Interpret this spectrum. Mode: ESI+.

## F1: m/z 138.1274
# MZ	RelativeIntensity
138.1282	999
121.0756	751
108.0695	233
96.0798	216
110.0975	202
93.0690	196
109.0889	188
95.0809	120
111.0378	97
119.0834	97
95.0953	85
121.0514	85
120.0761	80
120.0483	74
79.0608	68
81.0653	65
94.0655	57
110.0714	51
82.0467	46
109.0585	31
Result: Likely formula C9H15N ([M+H]+, ion C9H16N+). RT 3.5 min.

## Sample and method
Species: Escherichia coli
Mass spectrometer: maXis 4G
Sample metadata: medium: tryptic soy broth; material: culture supernatant; extract: solid-phase extraction, methanol eluate
Study: AMG Bloom Attack
Repository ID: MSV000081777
